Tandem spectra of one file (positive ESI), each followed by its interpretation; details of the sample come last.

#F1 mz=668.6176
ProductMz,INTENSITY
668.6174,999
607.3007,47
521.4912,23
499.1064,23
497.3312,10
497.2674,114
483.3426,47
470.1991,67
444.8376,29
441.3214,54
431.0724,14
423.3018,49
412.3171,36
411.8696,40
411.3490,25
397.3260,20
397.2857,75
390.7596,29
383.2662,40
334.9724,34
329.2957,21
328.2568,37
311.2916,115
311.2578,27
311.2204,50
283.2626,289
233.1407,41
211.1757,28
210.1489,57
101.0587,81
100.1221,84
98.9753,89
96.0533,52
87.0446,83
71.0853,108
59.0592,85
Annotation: Best ion formula, uncertain: C41H82NO5+. Eluted at 102.4 min.

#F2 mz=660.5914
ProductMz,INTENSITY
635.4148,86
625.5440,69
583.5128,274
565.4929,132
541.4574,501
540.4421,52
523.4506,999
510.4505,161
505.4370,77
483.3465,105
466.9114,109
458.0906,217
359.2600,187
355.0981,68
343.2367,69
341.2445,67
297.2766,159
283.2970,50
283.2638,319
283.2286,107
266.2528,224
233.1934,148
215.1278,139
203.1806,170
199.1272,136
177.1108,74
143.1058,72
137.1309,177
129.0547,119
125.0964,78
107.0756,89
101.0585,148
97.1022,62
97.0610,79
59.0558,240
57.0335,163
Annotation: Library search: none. No formula scored well. Small ions: 125.0964 C8H13O+, 97.1022 C7H13+, 57.0335 C3H5O+. Eluted at 102.5 min.

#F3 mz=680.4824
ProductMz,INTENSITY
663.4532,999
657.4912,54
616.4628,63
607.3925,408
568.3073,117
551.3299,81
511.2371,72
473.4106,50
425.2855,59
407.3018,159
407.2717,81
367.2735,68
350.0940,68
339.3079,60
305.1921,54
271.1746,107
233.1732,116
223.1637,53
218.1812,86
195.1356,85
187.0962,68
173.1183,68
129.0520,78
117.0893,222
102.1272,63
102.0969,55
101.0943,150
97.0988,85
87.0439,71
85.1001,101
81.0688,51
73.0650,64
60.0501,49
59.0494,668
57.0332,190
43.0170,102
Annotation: [M+NH4]+ of C42H63O4P; best candidate, uncertain: Tris(2,4-di-tert-butylphenyl)phosphate, CC(C)(C)c1ccc(OP(=O)(Oc2ccc(C(C)(C)C)cc2C(C)(C)C)Oc2ccc(C(C)(C)C)cc2C(C)(C)C)c(C(C)(C)C)c1. This scan alone may not settle the call. Confidence 0.57. Eluted at 102.4 min.
Annotated peaks: 43.0170: C2H3O+ | 57.0332: C3H5O+ | 59.0494: C3H7O+ | 73.0650: C4H9O+ | 81.0688: C6H9+ | 85.1001: C6H13+ | 407.2717: C24H40O3P+ | 473.4106: C28H58O3P+ | 551.3299: C34H48O4P+ | 607.3925: C38H56O4P+ | 663.4532: C42H64O4P+
Structure candidates for C42H63O4P [M+NH4]+, most likely first: Tris(2,4-di-tert-butylphenyl)phosphate, CC(C)(C)c1ccc(OP(=O)(Oc2ccc(C(C)(C)C)cc2C(C)(C)C)Oc2ccc(C(C)(C)C)cc2C(C)(C)C)c(C(C)(C)C)c1: 57% | not listed: 43%

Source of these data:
Organism or sample type: Homo sapiens
Instrument: 6545 Q-TOF LC/MS
Dose: 10 uL injection
Gradient duration: 120 min
Dataset: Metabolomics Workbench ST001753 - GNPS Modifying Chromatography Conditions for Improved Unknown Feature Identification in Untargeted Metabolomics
